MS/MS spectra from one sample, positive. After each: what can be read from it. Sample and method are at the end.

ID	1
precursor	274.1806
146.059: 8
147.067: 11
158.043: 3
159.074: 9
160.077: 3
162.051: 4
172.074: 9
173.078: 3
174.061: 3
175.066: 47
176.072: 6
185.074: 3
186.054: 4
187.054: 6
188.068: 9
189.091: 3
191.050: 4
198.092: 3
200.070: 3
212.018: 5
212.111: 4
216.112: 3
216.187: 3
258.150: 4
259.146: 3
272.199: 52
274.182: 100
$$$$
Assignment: Ion formula probably C17H24NO2+. This scan alone may not settle the call. It comes off at 7.5 min.

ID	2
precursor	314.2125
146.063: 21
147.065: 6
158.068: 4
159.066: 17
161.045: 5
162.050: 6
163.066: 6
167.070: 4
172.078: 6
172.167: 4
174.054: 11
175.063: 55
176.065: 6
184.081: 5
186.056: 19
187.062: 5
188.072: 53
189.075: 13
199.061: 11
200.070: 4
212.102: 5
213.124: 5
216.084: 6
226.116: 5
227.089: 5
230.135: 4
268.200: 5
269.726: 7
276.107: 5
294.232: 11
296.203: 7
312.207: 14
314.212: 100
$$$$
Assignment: Likely metal adduct ion. It comes off at 8.3 min.

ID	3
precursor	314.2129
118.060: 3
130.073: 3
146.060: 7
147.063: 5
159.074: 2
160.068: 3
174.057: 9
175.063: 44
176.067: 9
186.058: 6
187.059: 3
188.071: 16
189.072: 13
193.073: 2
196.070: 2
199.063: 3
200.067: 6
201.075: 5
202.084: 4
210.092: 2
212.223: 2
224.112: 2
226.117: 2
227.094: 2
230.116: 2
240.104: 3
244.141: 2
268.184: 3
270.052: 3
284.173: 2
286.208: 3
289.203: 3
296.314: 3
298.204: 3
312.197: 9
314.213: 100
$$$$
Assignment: Likely metal adduct ion. It comes off at 7.5 min.

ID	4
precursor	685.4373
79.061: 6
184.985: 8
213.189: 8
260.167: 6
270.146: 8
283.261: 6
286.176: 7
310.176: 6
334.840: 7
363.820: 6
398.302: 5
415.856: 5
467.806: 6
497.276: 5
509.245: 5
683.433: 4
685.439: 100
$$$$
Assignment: Ion formula C42H63NaO4P+; adduct and structure open. This ion alone may not settle the call. It comes off at 7.5 min.

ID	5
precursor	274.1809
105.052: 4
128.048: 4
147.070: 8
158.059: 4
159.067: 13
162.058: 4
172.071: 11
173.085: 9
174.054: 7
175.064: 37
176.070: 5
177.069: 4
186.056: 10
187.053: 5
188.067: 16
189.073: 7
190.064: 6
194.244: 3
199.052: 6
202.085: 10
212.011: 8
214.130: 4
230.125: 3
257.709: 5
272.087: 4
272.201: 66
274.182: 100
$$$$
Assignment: Ion formula probably C17H24NO2+. This scan alone may not settle the call. It comes off at 8.4 min.

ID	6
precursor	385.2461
102.014: 15
126.036: 13 "C6H8NS+"
149.132: 7 "C11H17+"
160.997: 44
162.984: 14
175.132: 9
231.092: 8
273.121: 100 "C11H21N4S2+"
274.126: 23
275.112: 7
382.233: 5
382.470: 5
385.242: 28 "C19H37N4S2+ precursor"
$$$$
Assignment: Likely formula C19H36N4S2 ([M+H]+, ion C19H37N4S2+). This scan alone may not settle the call. It comes off at 7.2 min.
Structure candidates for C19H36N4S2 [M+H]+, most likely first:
6-(dioctylamino)-1H-1,3,5-triazine-2,4-dithione, CCCCCCCCN(CCCCCCCC)c1nc(=S)[nH]c(=S)[nH]1 14%
4,6-bis(octylsulfanyl)-1,3,5-triazin-2-amine, CCCCCCCCSc1nc(N)nc(SCCCCCCCC)n1 6%
6-[bis(2-ethylhexyl)amino]-1H-1,3,5-triazine-2,4-dithione, CCCCC(CC)CN(CC(CC)CCCC)c1nc(=S)[nH]c(=S)[nH]1 5%
other 75%

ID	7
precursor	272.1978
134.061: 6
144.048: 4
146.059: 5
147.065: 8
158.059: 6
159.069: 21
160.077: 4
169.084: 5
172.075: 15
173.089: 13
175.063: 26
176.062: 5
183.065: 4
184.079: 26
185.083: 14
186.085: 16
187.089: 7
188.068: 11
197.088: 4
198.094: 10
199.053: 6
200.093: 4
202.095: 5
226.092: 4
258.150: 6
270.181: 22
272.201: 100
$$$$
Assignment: Likely formula C18H25NO ([M+H]+, ion C18H26NO+). It comes off at 8.1 min.

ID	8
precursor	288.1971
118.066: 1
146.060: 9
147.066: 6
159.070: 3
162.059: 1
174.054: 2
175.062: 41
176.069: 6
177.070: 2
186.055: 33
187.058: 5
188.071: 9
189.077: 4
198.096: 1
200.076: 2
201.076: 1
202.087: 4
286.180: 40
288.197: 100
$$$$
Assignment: Ion formula C18H26NO2+; adduct and structure open. It comes off at 8.0 min.

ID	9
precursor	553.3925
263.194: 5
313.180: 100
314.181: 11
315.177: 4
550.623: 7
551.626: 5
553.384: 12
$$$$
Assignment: Likely formula C30H58O5S ([M+Na]+, ion C30H58NaO5S+). It comes off at 7.7 min.
Structure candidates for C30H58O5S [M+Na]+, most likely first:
Didodecyl 3,3'-sulphinylbispropionate, CCCCCCCCCCCCOC(=O)CC[S+]([O-])CCC(=O)OCCCCCCCCCCCC 37%
other 63%

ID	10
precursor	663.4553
251.041: 8
278.134: 7
327.082: 8
328.086: 6
363.163: 7
377.278: 9 "C20H42O4P+"
383.144: 26 "C22H24O4P+"
384.150: 16
419.229: 7
439.199: 43 "C26H32O4P+"
440.202: 20
495.269: 91 "C30H40O4P+"
496.285: 21
538.472: 9
539.413: 5
551.327: 100 "C34H48O4P+"
552.334: 29
553.335: 19
579.338: 6
607.388: 25 "C38H56O4P+ (C4H8 lost)"
608.392: 17
609.390: 6
661.465: 6
$$$$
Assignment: [M+H]+ of C42H63O4P, probably Tris(2,4-di-tert-butylphenyl)phosphate, CC(C)(C)c1ccc(OP(=O)(Oc2ccc(C(C)(C)C)cc2C(C)(C)C)Oc2ccc(C(C)(C)C)cc2C(C)(C)C)c(C(C)(C)C)c1. Likely class: Organic phosphoric acids and derivatives. It comes off at 7.3 min.
Structure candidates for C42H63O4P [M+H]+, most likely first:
Tris(2,4-di-tert-butylphenyl)phosphate, CC(C)(C)c1ccc(OP(=O)(Oc2ccc(C(C)(C)C)cc2C(C)(C)C)Oc2ccc(C(C)(C)C)cc2C(C)(C)C)c(C(C)(C)C)c1 81%
other 19%

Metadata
Source: Pseudomonas aeruginosa
Acquired on: microTOF LC
Sample: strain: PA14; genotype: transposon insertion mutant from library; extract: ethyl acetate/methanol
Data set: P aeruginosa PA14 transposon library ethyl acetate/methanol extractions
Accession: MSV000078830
